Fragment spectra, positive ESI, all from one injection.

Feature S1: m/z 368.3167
[57.070,46%] <C4H9+>
[60.045,14%] <C2H6NO+>
[67.055,19%] <C5H7+>
[69.070,20%] <C5H9+>
[72.081,17%] <C4H10N+>
[74.097,77%] <C4H12N+>
[79.054,12%] <C6H7+>
[81.070,40%] <C6H9+>
[83.086,23%] <C6H11+>
[91.054,12%] <C7H7+>
[93.070,27%] <C7H9+>
[95.086,33%] <C7H11+>
[97.101,16%] <C7H13+>
[105.070,17%] <C8H9+>
[106.050,30%] <C3H8NO3+>
[107.086,21%] <C8H11+>
[109.101,19%] <C8H13+>
[119.086,12%] <C9H11+>
[121.101,52%]
[123.044,44%] <C7H7O2+>
[133.101,30%] <C10H13+>
[135.117,48%] <C10H15+>
[149.133,22%] <C11H17+>
[258.221,35%]
[276.232,100%]
[277.238,23%]
[350.305,82%] <C22H40NO2+ (loss of H2O)>
[351.308,25%]
Ion formula probably C22H42NO3+. This spectrum alone may not be enough to confirm it. Estimated probability 0.59. Elutes at 323 s.

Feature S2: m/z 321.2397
[55.055,2%] <C4H7+>
[57.070,2%] <C4H9+>
[67.055,4%] <C5H7+>
[69.070,3%] <C5H9+>
[71.086,4%] <C5H11+>
[79.054,2%] <C6H7+>
[81.070,5%] <C6H9+>
[83.086,3%] <C6H11+>
[93.070,3%] <C7H9+>
[95.086,6%] <C7H11+>
[97.101,3%] <C7H13+>
[99.080,2%] <C6H11O+>
[107.086,3%] <C8H11+>
[109.101,4%] <C8H13+>
[111.081,2%] <C7H11O+>
[121.101,3%]
[123.117,2%] <C9H15+>
[125.096,2%] <C8H13O+>
[135.117,2%] <C10H15+>
[149.133,2%] <C11H17+>
[151.112,2%] <C10H15O+>
[165.091,4%]
[193.123,14%]
[207.178,2%]
[245.190,2%]
[291.195,6%] <C16H28NaO3+ (loss of C2H6)>
[305.246,3%]
[321.240,100%] <precursor>
Ion formula probably C18H34NaO3+. Estimated probability 0.87. Elutes at 330 s.
Ranked candidates for C18H34O3 [M+Na]+: 13-oxo-octadecanoic acid, CCCCCC(=O)CCCCCCCCCCCC(=O)O 0.05 | 10-Oxooctadecanoic acid, CCCCCCCCC(=O)CCCCCCCCC(=O)O 0.04 | 9-Oxooctadecanoic acid, CCCCCCCCCC(=O)CCCCCCCC(=O)O 0.03 | none of these 0.88

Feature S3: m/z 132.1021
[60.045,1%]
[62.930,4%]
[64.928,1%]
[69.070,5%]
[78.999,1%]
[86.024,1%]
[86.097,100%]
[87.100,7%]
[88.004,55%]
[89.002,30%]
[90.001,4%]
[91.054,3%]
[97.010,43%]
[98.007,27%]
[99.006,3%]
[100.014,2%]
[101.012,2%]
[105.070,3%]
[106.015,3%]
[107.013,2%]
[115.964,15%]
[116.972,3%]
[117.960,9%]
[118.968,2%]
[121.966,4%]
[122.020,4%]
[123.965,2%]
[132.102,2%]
C6H14NO2+; most likely C6H13NO2 as [M+H]+. No structure assigned. Much of the strong signal is not assigned to this ion. Elutes at 299 s.

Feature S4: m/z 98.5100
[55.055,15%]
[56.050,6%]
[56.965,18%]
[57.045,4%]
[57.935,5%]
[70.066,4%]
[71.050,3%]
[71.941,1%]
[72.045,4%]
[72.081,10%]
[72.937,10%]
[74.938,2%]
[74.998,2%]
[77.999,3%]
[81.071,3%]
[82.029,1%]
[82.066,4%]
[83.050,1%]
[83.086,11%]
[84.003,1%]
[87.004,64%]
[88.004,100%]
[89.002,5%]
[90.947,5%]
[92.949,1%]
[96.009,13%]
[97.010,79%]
Formula: undetermined. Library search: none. Elutes at 303 s.

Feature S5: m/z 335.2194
[55.055,2%] <C4H7+>
[67.055,3%] <C5H7+>
[69.070,6%] <C5H9+>
[71.086,2%] <C5H11+>
[79.055,3%] <C6H7+>
[81.070,6%] <C6H9+>
[83.087,3%] <C6H11+>
[93.071,4%] <C7H9+>
[95.086,7%] <C7H11+>
[97.102,2%] <C7H13+>
[105.071,2%] <C8H9+>
[107.087,3%] <C8H11+>
[109.102,4%] <C8H13+>
[119.087,2%]
[121.101,5%]
[123.117,3%] <C9H15+>
[131.087,2%]
[133.103,3%]
[135.117,4%] <C10H15+>
[147.117,3%] <C11H15+>
[149.135,3%]
[159.119,2%]
[161.135,3%]
[291.237,2%]
[294.246,2%]
[301.220,3%]
[318.249,2%]
[335.219,100%] <precursor>
C18H32NaO4+; most likely C18H32O4 as [M+Na]+. No structure assigned. Estimated probability 0.72. Elutes at 299 s.

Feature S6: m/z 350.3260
[57.070,36%] <C4H9+>
[62.061,6%]
[67.055,4%]
[69.070,6%] <C5H9+>
[70.065,9%]
[71.086,38%] <C5H11+>
[72.081,3%]
[81.070,10%] <C6H9+>
[83.086,4%] <C6H11+>
[85.101,22%] <C6H13+>
[89.060,87%]
[90.063,5%]
[93.070,4%]
[95.086,9%] <C7H11+>
[97.101,4%]
[99.117,4%]
[107.070,6%] <C4H11O3+>
[107.085,4%] <C8H11+>
[109.101,7%] <C8H13+>
[116.071,18%]
[121.102,6%]
[123.117,4%]
[133.086,16%]
[135.117,4%]
[151.097,100%] <C6H15O4+>
[152.100,8%]
[264.268,10%] <C18H34N+ (loss of CH10O4)>
[333.302,5%] <C19H41O4+ (loss of NH3)>
[M+NH4]+ of C19H40O4; a weak lead is 2-[2-(2-tridecoxyethoxy)ethoxy]ethanol, CCCCCCCCCCCCCOCCOCCOCCO or something close to it. Class: Organooxygen compounds. Estimated probability 0.56. Elutes at 336 s.
Ranked candidates for C19H40O4 [M+NH4]+: 2-[2-(2-tridecoxyethoxy)ethoxy]ethanol, CCCCCCCCCCCCCOCCOCCOCCO 0.56 | 2-[2-[2-(11-methyldodecoxy)ethoxy]ethoxy]ethanol, CC(C)CCCCCCCCCCOCCOCCOCCO 0.07 | none of these 0.37

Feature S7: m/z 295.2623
[55.055,37%] <C4H7+>
[57.070,36%] <C4H9+>
[67.055,39%] <C5H7+>
[69.070,100%] <C5H9+>
[71.086,20%] <C5H11+>
[81.070,88%] <C6H9+>
[83.086,95%] <C6H11+>
[93.070,30%] <C7H9+>
[95.086,94%] <C7H11+>
[97.065,18%] <C6H9O+>
[97.101,91%] <C7H13+>
[105.070,20%] <C8H9+>
[107.086,33%] <C8H11+>
[109.101,62%] <C8H13+>
[111.117,40%] <C8H15+>
[119.086,30%] <C9H11+>
[121.101,45%]
[123.117,39%] <C9H15+>
[133.101,46%] <C10H13+>
[135.117,37%] <C10H15+>
[147.117,37%] <C11H15+>
[149.133,37%] <C11H17+>
[161.132,33%] <C12H17+>
[163.148,25%] <C12H19+>
[175.148,29%]
[245.226,86%] <C18H29+ (loss of CH6O2)>
[246.229,22%]
[263.237,67%] <C18H31O+ (loss of CH4O)>
Tentatively the lipid FA 18:1;O methyl ester (C19H36O3, [M+H-H2O]+). Estimated probability 0.66. Elutes at 338 s.

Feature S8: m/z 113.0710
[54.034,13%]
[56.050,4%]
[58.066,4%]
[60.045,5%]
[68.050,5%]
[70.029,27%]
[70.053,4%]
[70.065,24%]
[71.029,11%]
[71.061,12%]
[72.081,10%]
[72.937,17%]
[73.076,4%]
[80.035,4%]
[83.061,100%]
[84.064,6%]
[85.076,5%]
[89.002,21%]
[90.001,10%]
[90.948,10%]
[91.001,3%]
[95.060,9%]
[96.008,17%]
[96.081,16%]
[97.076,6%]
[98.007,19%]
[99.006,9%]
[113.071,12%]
Mass differences fit CH2O to 83.061, C2H2O to 71.061, HNCO to 70.065. Tentative formulas, best first: C5H9N2O+ 0.60. The first would be C5H8N2O as [M+H]+. Assuming C5H9N2O+: peaks explained: 95.060 C5H7N2+, 85.076 C4H9N2+, 83.061 C4H7N2+, 71.061 C3H7N2+, 70.065 C4H8N+, 70.029 C3H4NO+, 68.050 C4H6N+, 60.045 C2H6NO+, 54.034 C3H4N+. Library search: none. Elutes at 336 s.

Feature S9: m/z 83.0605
[56.050,100%] <C3H6N+ (loss of HCN)>
[57.053,4%]
[83.061,46%] <precursor>
C4H7N2+; most likely C4H6N2 as [M+H]+. No structure assigned. Estimated probability 0.95. Elutes at 336 s.
Ranked candidates for C4H6N2 [M+H]+: Fomepizole, Cc1cn[nH]c1 0.39 | 4-methylimidazole, Cc1cnc[nH]1 0.09 | none of these 0.52

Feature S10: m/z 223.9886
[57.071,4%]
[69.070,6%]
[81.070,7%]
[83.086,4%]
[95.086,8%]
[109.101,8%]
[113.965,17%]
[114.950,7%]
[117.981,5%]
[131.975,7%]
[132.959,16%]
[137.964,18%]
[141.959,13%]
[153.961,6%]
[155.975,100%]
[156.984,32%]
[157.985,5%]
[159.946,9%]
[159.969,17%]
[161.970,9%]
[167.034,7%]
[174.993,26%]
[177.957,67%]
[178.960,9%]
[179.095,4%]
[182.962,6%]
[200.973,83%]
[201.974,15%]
Likely inorganic or metal-containing ion. Estimated probability 0.80. Elutes at 334 s.

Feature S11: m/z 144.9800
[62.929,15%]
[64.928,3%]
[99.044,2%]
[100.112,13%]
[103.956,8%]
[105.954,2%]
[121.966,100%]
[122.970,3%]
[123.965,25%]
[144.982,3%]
Likely inorganic or metal-containing ion. Estimated probability 0.80. Elutes at 323 s.

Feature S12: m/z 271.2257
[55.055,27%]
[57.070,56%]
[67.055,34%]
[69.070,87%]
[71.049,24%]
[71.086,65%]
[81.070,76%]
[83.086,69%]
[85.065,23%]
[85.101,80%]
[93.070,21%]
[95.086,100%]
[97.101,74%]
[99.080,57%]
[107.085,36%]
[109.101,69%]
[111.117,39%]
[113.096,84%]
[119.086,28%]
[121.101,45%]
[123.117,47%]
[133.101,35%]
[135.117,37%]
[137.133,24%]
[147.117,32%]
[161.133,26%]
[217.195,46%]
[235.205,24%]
Mass differences fit 2 H2O to 235.205, 3 H2O to 217.195. Fragments with one fitting formula: 137.133 C10H17+, 123.117 C9H15+, 111.117 C8H15+, 109.101 C8H13+, 97.101 C7H13+, 95.086 C7H11+, 85.101 C6H13+, 83.086 C6H11+, 81.070 C6H9+, 71.086 C5H11+, 69.070 C5H9+, 67.055 C5H7+, 57.070 C4H9+, 55.055 C4H7+. Formula: undetermined. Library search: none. Elutes at 317 s.

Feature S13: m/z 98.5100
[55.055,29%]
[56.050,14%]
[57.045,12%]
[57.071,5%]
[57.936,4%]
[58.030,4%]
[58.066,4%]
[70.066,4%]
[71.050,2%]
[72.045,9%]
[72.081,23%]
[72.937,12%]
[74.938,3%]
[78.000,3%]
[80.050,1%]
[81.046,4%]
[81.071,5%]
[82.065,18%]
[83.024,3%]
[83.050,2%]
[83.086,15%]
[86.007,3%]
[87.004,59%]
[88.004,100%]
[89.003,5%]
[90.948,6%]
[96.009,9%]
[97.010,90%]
Formula: undetermined. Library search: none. Elutes at 327 s.

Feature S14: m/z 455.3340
[81.070,6%] <C6H9+>
[95.085,13%] <C7H11+>
[98.984,6%]
[107.086,8%] <C8H11+>
[109.101,10%] <C8H13+>
[115.037,45%] <C3H8NaO3+>
[119.086,8%] <C9H11+>
[121.101,17%]
[133.101,6%] <C10H13+>
[135.117,6%] <C10H15+>
[147.117,7%] <C11H15+>
[149.133,19%] <C11H17+>
[155.010,15%]
[159.117,7%] <C12H15+>
[161.132,9%] <C12H17+>
[171.117,5%] <C13H15+>
[173.133,8%] <C13H17+>
[175.148,10%] <C13H19+>
[177.164,45%] <C13H21+>
[187.148,5%] <C14H19+>
[189.164,12%] <C14H21+>
[199.148,8%] <C15H19+>
[203.143,5%] <C14H19O+>
[203.179,10%] <C15H23+>
[217.159,10%] <C15H21O+>
[245.153,6%]
[439.320,12%]
[455.335,100%] <precursor>
C24H48NaO6+; most likely C24H48O6 as [M+Na]+. No structure assigned. Estimated probability 0.73. Elutes at 330 s.

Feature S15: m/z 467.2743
[57.070,24%] <C4H9+>
[67.055,6%] <C5H7+>
[69.070,7%] <C5H9+>
[70.065,6%]
[71.086,22%] <C5H11+>
[81.070,12%] <C6H9+>
[83.086,11%] <C6H11+>
[85.101,14%] <C6H13+>
[89.060,9%] <C4H9O2+>
[95.086,23%] <C7H11+>
[97.101,6%] <C7H13+>
[98.984,14%] <H4O4P+>
[109.101,13%] <C8H13+>
[121.101,6%]
[123.117,6%] <C9H15+>
[133.086,6%] <C6H13O3+>
[144.081,11%]
[151.076,20%] <C9H11O2+>
[155.010,62%] <C3H8O5P+>
[159.092,11%]
[177.164,14%] <C13H21+>
[188.071,40%]
[189.075,5%]
[205.097,12%]
[313.273,100%] <C19H37O3+>
[314.276,22%]
[409.347,5%]
[449.266,9%] <C22H42O7P+ (loss of H2O)>
Ion formula probably C22H44O8P+. Estimated probability 0.68. Elutes at 337 s.

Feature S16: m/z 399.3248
[72.081,57%]
[81.070,81%] <C6H9+>
[83.086,29%] <C6H11+>
[93.070,30%] <C7H9+>
[95.086,96%] <C7H11+>
[105.070,31%] <C8H9+>
[107.086,53%] <C8H11+>
[109.101,68%] <C8H13+>
[118.086,51%]
[119.087,28%]
[121.101,61%]
[123.117,27%] <C9H15+>
[133.101,34%] <C10H13+>
[135.117,76%] <C10H15+>
[137.046,40%]
[147.117,42%] <C11H15+>
[149.133,61%] <C11H17+>
[151.075,84%] <C9H11O2+>
[161.133,44%] <C12H17+>
[163.148,35%] <C12H19+>
[175.148,39%] <C13H19+>
[189.164,36%] <C14H21+>
[191.107,30%] <C12H15O2+>
[203.180,27%] <C15H23+>
[215.179,39%] <C16H23+>
[323.273,37%] <C24H35+ (loss of C3H8O2)>
[359.294,37%] <C24H39O2+ (loss of C3H4)>
[399.326,100%] <precursor>
Ion formula probably C27H43O2+. This scan alone may not settle the call. Estimated probability 0.78. Elutes at 325 s.

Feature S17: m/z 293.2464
[67.055,62%] <C5H7+>
[69.070,14%] <C5H9+>
[79.054,11%] <C6H7+>
[81.070,100%] <C6H9+>
[82.073,8%]
[83.086,15%] <C6H11+>
[93.070,20%] <C7H9+>
[95.086,96%] <C7H11+>
[96.089,8%]
[97.101,10%] <C7H13+>
[107.086,16%] <C8H11+>
[109.101,52%] <C8H13+>
[119.086,9%] <C9H11+>
[121.101,35%]
[123.117,31%] <C9H15+>
[131.086,9%] <C10H11+>
[133.101,10%] <C10H13+>
[135.117,25%] <C10H15+>
[137.133,13%] <C10H17+>
[147.117,12%] <C11H15+>
[149.133,11%] <C11H17+>
[151.112,10%] <C10H15O+>
[159.117,9%] <C12H15+>
[161.133,9%] <C12H17+>
[173.133,10%]
[243.211,10%] <C18H27+ (loss of CH6O2)>
[261.221,9%] <C18H29O+ (loss of CH4O)>
[277.216,28%] <C18H29O2+ (loss of CH4)>
Tentatively the lipid FA 18:3 methyl ester (C19H32O2, [M+H]+). This scan alone may not settle the call. Estimated probability 0.69. Elutes at 330 s.

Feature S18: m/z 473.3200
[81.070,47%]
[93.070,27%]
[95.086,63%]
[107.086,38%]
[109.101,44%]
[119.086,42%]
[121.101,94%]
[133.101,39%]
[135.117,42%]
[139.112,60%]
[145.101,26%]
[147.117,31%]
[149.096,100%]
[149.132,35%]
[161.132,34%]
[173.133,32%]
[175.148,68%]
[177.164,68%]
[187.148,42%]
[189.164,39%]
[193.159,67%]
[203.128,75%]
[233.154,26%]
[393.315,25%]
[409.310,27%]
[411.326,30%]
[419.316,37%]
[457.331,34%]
Fragments with one fitting formula: 173.133 C13H17+, 161.132 C12H17+, 149.132 C11H17+, 147.117 C11H15+, 145.101 C11H13+, 135.117 C10H15+, 133.101 C10H13+, 119.086 C9H11+, 109.101 C8H13+, 107.086 C8H11+, 95.086 C7H11+, 93.070 C7H9+, 81.070 C6H9+. Formula: undetermined. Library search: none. Elutes at 310 s.

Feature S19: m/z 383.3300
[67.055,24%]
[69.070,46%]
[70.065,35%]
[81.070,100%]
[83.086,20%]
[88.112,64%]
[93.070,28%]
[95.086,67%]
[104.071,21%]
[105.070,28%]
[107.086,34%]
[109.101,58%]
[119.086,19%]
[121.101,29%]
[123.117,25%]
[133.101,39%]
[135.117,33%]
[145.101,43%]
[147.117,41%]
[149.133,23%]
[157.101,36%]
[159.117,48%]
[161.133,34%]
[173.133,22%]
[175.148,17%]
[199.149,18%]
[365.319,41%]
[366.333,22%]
Mass differences fit H2O to 365.319. Fragments with one fitting formula: 173.133 C13H17+, 161.133 C12H17+, 159.117 C12H15+, 157.101 C12H13+, 149.133 C11H17+, 147.117 C11H15+, 145.101 C11H13+, 135.117 C10H15+, 133.101 C10H13+, 123.117 C9H15+, 119.086 C9H11+, 109.101 C8H13+, 107.086 C8H11+, 105.070 C8H9+, 104.071 C4H10NO2+, 95.086 C7H11+, 93.070 C7H9+, 88.112 C5H14N+, 83.086 C6H11+, 81.070 C6H9+, 70.065 C4H8N+, 69.070 C5H9+, 67.055 C5H7+. Often a marker: 70.065 (proline immonium); isomers are possible. Formula: undetermined. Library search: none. Elutes at 317 s.

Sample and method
Source: Mus musculus
Mass spectrometer: Q Exactive
Study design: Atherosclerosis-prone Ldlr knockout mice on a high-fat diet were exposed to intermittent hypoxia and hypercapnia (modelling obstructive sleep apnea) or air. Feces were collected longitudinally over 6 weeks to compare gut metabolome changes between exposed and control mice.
Treatment: intermittent hypoxia and hypercapnia
Method: RPLC positive mode Q Exactive
Genotype: Ldlr knockout
Material: feces
Health: obstructive sleep apnea model
Time: age 10 weeks
Medium: high-fat diet
Data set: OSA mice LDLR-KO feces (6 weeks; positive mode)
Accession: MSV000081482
